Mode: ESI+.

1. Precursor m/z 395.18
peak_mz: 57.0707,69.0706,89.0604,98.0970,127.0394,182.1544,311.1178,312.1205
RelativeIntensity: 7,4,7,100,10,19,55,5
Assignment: Low-mass fragments fit 127.0394 C6H7O3+, 98.0970 C6H12N+, 89.0604 C4H9O2+. tR 526 s.

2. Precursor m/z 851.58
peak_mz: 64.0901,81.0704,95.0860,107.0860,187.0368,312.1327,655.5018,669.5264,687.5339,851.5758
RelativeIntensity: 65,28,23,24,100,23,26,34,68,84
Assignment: Low-mass fragments fit 107.0860 C8H11+, 95.0860 C7H11+, 81.0704 C6H9+. tR 519 s.

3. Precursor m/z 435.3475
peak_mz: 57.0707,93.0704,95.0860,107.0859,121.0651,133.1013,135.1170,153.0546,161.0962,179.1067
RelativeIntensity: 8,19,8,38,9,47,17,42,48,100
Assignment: Low-mass fragments fit 153.0546 C8H9O3+, 121.0651 C8H9O+, 107.0859 C8H11+, 95.0860 C7H11+, 93.0704 C7H9+. tR 519 s.

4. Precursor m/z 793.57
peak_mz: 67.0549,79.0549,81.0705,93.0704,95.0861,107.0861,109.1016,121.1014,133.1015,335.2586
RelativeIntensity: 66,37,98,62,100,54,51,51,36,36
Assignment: Low-mass fragments fit 109.1016 C8H13+, 107.0861 C8H11+, 95.0861 C7H11+, 93.0704 C7H9+, 81.0705 C6H9+, 79.0549 C6H7+. tR 524 s.

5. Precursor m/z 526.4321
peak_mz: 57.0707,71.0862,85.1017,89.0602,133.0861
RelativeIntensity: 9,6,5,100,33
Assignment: Low-mass fragments fit 89.0602 C4H9O2+, 71.0862 C5H11+. tR 527 s.

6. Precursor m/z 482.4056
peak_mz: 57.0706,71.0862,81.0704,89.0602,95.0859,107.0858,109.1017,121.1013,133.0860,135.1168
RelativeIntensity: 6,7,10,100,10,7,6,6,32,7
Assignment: Low-mass fragments fit 109.1017 C8H13+, 107.0858 C8H11+, 95.0859 C7H11+, 89.0602 C4H9O2+, 81.0704 C6H9+, 71.0862 C5H11+. tR 527 s.

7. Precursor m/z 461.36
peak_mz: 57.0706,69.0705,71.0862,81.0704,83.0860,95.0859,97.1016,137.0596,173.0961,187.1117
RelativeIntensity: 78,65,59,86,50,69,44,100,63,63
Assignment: Low-mass fragments fit 97.1016 C7H13+, 95.0859 C7H11+, 83.0860 C6H11+, 81.0704 C6H9+, 71.0862 C5H11+, 69.0705 C5H9+. tR 515 s.

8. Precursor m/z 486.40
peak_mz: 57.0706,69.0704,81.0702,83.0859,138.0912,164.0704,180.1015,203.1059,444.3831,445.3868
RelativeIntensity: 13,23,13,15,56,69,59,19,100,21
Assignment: Low-mass fragments fit 138.0912 C8H12NO+, 83.0859 C6H11+, 81.0702 C6H9+, 69.0704 C5H9+. tR 522 s.

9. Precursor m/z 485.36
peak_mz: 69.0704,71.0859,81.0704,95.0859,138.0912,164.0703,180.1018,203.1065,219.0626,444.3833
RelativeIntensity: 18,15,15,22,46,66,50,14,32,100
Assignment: Low-mass fragments fit 138.0912 C8H12NO+, 95.0859 C7H11+, 81.0704 C6H9+, 71.0859 C5H11+, 69.0704 C5H9+. tR 522 s.

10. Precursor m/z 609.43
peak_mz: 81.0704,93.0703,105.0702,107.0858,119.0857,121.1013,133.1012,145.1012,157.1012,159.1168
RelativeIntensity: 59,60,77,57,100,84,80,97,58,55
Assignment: Low-mass fragments fit 159.1168 C12H15+, 157.1012 C12H13+, 145.1012 C11H13+, 119.0857 C9H11+, 107.0858 C8H11+, 105.0702 C8H9+, 93.0703 C7H9+, 81.0704 C6H9+. tR 520 s.

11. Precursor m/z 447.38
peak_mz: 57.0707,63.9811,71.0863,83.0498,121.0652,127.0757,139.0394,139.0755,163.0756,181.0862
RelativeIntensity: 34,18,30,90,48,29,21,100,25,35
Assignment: Low-mass fragments fit 139.0394 C7H7O3+, 127.0757 C7H11O2+, 121.0652 C8H9O+, 83.0498 C5H7O+. tR 525 s.

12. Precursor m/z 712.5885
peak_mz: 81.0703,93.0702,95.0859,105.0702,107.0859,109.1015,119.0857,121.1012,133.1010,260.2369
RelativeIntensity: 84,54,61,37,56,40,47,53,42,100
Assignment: Low-mass fragments fit 119.0857 C9H11+, 109.1015 C8H13+, 107.0859 C8H11+, 105.0702 C8H9+, 95.0859 C7H11+, 93.0702 C7H9+, 81.0703 C6H9+. tR 517 s.

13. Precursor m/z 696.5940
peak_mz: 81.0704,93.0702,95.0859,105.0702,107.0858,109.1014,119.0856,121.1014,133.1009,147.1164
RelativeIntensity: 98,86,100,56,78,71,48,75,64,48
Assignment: Low-mass fragments fit 119.0856 C9H11+, 109.1014 C8H13+, 107.0858 C8H11+, 105.0702 C8H9+, 95.0859 C7H11+, 93.0702 C7H9+, 81.0704 C6H9+. tR 520 s.

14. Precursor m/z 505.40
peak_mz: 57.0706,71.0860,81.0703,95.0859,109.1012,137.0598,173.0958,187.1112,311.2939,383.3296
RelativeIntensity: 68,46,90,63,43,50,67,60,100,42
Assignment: Low-mass fragments fit 109.1012 C8H13+, 95.0859 C7H11+, 81.0703 C6H9+, 71.0860 C5H11+. tR 517 s.

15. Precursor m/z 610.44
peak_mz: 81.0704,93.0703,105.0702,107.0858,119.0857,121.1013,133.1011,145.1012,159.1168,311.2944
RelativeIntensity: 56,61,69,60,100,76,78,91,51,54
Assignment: Low-mass fragments fit 159.1168 C12H15+, 145.1012 C11H13+, 119.0857 C9H11+, 107.0858 C8H11+, 105.0702 C8H9+, 93.0703 C7H9+, 81.0704 C6H9+. tR 520 s.

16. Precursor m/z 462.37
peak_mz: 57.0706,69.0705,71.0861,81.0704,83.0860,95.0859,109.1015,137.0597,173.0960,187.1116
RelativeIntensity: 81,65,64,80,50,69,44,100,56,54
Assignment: Low-mass fragments fit 109.1015 C8H13+, 95.0859 C7H11+, 83.0860 C6H11+, 81.0704 C6H9+, 71.0861 C5H11+, 69.0705 C5H9+. tR 516 s.

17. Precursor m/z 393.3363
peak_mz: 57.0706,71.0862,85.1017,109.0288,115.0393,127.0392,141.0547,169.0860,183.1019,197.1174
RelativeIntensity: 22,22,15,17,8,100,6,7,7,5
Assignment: Low-mass fragments fit 141.0547 C7H9O3+, 127.0392 C6H7O3+, 115.0393 C5H7O3+, 109.0288 C6H5O2+, 85.1017 C6H13+, 71.0862 C5H11+. tR 522 s.

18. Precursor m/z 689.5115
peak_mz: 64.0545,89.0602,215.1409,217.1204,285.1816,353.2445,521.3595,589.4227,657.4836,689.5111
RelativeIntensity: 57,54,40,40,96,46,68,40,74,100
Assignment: Low-mass fragments fit 89.0602 C4H9O2+. tR 515 s.

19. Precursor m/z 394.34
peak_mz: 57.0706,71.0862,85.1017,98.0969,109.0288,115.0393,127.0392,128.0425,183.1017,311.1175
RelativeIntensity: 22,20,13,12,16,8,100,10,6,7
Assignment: Ion formula probably C25H45O3+. What was isolated is the M+1 isotope of that ion. tR 522 s.

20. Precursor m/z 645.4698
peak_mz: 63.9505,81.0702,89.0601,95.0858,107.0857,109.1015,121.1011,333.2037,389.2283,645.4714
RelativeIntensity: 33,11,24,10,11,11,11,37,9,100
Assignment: Low-mass fragments fit 109.1015 C8H13+, 107.0857 C8H11+, 95.0858 C7H11+, 89.0601 C4H9O2+, 81.0702 C6H9+. tR 518 s.

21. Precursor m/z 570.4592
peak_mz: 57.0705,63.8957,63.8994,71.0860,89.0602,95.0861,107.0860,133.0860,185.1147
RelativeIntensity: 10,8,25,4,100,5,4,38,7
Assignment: Low-mass fragments fit 89.0602 C4H9O2+, 57.0705 C4H9+. tR 527 s.

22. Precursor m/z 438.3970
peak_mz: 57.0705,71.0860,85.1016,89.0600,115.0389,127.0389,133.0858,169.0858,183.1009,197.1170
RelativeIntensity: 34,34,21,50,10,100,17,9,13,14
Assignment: Low-mass fragments fit 127.0389 C6H7O3+, 115.0389 C5H7O3+, 89.0600 C4H9O2+, 85.1016 C6H13+, 71.0860 C5H11+, 57.0705 C4H9+. tR 523 s.

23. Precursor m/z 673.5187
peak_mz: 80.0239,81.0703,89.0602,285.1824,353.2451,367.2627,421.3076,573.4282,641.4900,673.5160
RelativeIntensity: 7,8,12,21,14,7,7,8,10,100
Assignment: Low-mass fragments fit 89.0602 C4H9O2+, 81.0703 C6H9+, 80.0239 C3H2N3+. tR 519 s.

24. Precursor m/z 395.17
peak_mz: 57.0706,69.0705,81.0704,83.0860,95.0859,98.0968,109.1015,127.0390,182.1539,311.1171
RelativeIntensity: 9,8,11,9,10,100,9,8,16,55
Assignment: Low-mass fragments fit 127.0390 C6H7O3+, 109.1015 C8H13+, 98.0968 C6H12N+, 95.0859 C7H11+, 83.0860 C6H11+, 81.0704 C6H9+, 69.0705 C5H9+. tR 521 s.

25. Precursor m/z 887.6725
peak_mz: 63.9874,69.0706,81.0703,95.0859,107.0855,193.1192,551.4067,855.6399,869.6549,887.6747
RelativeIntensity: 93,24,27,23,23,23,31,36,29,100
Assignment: Low-mass fragments fit 107.0855 C8H11+, 95.0859 C7H11+, 81.0703 C6H9+. tR 521 s.

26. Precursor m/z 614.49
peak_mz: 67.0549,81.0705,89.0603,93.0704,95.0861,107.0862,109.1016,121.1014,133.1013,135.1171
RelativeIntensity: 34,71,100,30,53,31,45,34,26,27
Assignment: Low-mass fragments fit 109.1016 C8H13+, 107.0862 C8H11+, 95.0861 C7H11+, 93.0704 C7H9+, 89.0603 C4H9O2+, 81.0705 C6H9+. tR 524 s.

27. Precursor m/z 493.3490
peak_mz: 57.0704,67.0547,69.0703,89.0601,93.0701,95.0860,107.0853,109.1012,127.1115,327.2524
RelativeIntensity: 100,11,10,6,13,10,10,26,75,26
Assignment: Low-mass fragments fit 127.1115 C8H15O+, 109.1012 C8H13+, 107.0853 C8H11+, 95.0860 C7H11+, 93.0701 C7H9+, 89.0601 C4H9O2+, 69.0703 C5H9+, 67.0547 C5H7+, 57.0704 C4H9+. tR 521 s.

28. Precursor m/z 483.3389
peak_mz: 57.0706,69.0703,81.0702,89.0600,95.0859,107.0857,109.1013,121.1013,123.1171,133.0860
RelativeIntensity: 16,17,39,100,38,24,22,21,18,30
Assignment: Low-mass fragments fit 123.1171 C9H15+, 109.1013 C8H13+, 107.0857 C8H11+, 95.0859 C7H11+, 89.0600 C4H9O2+, 81.0702 C6H9+, 69.0703 C5H9+. tR 516 s.

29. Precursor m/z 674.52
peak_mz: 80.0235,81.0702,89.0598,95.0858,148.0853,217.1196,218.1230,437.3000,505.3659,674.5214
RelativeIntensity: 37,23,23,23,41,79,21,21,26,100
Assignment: Low-mass fragments fit 95.0858 C7H11+, 89.0598 C4H9O2+, 81.0702 C6H9+. tR 523 s.

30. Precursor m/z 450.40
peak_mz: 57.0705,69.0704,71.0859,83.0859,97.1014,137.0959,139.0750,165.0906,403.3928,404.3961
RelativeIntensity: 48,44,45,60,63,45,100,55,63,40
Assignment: Ion formula probably C29H53O3+. What was isolated is the M+1 isotope of that ion. tR 521 s.

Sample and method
Source: Euphorbiaceae
Instrument: Q-Exactive Plus
Preparation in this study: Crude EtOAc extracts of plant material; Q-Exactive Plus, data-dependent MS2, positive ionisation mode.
Run details: method: Q-Exactive Plus, ddMS2, positive mode; material: plant crude extract; setting: New Caledonia; extract: ethyl acetate
Project: New Caledonian Euphorbiaceae part1
Keywords: euphorbiaceae, new-caledonia
Repository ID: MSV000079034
